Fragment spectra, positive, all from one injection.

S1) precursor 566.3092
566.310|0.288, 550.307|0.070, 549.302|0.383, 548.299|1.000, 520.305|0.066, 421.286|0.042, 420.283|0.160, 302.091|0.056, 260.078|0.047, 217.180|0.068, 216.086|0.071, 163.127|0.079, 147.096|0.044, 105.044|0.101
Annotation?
Precursor loses H2O to 548.299. Formula candidates: C28H44N3O9+ 0.67. The first would be C28H43N3O9 as [M+H]+. Assuming C28H44N3O9+: main product ions: 548.299 C28H42N3O8+, 302.091 C18H12N3O2+, 260.078 C10H14NO7+, 217.180 C12H25O3+, 216.086 C9H14NO5+, 105.044 C6H5N2+. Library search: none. RT = 5.6 min

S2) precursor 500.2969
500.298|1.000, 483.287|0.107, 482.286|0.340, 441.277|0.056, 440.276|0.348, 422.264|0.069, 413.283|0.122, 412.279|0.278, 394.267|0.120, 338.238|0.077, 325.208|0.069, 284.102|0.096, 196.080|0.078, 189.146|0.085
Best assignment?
Precursor loses H2O to 482.286, C2H4O2 to 440.276. No formula scored well. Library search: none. RT = 6.0 min

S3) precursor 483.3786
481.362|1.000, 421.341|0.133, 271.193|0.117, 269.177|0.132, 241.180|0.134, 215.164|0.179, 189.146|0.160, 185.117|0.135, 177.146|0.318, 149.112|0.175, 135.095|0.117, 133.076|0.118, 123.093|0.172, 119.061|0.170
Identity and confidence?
Fragments with one fitting formula: 133.076 C8H9N2+, 119.061 C7H7N2+. No formula scored well. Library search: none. RT = 6.3 min

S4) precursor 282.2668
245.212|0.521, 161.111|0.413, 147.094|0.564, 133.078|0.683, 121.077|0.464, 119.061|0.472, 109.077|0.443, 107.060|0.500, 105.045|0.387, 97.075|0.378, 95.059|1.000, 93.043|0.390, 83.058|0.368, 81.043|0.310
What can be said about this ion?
No formula scored well. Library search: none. RT = 6.0 min

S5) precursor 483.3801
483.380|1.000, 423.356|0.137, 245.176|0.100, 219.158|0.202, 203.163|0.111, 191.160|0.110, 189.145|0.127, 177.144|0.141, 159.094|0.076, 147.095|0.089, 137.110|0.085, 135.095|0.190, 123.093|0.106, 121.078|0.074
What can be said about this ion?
Precursor loses C2H4O2 to 423.356. No formula scored well. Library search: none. RT = 6.9 min

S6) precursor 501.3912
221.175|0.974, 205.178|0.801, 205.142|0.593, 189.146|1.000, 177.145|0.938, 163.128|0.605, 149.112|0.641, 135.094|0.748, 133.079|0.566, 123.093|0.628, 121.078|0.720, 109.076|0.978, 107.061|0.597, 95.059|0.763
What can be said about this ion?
Fragments with one fitting formula: 109.076 C6H9N2+, 107.061 C6H7N2+. No formula scored well. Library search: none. RT = 6.4 min

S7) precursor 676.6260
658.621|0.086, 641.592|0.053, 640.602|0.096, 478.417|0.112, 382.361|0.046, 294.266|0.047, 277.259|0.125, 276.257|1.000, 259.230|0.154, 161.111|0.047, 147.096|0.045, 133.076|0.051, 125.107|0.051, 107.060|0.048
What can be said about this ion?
Fragments with one fitting formula: 133.076 C8H9N2+, 125.107 C7H13N2+. No formula scored well. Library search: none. RT = 7.7 min

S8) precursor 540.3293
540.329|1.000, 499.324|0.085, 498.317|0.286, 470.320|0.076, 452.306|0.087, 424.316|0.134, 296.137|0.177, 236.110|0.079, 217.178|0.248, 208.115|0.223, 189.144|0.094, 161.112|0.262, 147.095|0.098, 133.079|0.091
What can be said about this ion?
Precursor loses C2H2O to 498.317. No formula scored well. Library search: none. RT = 6.1 min

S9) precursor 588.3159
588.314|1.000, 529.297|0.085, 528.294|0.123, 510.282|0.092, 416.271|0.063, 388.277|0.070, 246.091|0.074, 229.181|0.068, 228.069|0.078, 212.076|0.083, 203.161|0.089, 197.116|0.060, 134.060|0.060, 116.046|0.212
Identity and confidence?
Ion formula probably C30H47NNaO9+. RT = 5.6 min.
Peak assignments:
- m/z 116.046 C6H7NNa+
- m/z 134.060 C8H8NO+
- m/z 197.116 C9H18NaO3+
- m/z 212.076 C6H14NO7+
- m/z 246.091 C17H12NO+
- m/z 388.277 C28H36O+•
- m/z 416.271 C29H36O2+•
- m/z 510.282 C28H41NNaO6+ (loss of C2H6O3)
- m/z 528.294 C28H43NNaO7+ (loss of C2H4O2)
- m/z 588.314 C30H47NNaO9+ precursor

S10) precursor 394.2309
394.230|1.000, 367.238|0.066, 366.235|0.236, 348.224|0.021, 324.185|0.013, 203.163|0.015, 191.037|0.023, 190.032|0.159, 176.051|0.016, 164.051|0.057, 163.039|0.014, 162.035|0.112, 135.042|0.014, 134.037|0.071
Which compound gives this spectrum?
Precursor loses CO to 366.235. No formula scored well. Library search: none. RT = 5.6 min

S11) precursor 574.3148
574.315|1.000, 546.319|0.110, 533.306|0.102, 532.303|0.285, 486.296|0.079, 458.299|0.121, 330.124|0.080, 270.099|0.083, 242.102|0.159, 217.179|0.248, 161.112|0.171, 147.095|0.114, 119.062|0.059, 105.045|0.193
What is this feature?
Precursor loses CO to 546.319, C2H2O to 532.303. Fragments with one fitting formula: 105.045 C6H5N2+. No formula scored well. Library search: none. RT = 6.0 min

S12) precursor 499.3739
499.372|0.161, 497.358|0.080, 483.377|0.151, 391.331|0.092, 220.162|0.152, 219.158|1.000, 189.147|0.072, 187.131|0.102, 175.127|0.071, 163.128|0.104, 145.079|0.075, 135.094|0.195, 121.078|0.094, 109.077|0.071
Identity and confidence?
Fragments with one fitting formula: 109.077 C6H9N2+. No formula scored well. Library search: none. RT = 6.2 min

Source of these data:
Organism listed for the study: Several mushrooms species
Acquired on: impact HD
Study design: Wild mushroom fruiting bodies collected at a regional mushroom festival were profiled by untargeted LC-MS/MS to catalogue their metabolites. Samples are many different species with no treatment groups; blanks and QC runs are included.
Material: mushroom fruiting body tissue
Setting: wild collected, mushroom festival, rural
Extract: methanol
Project: Mount Pisgah Mushrooms 2019 Samples
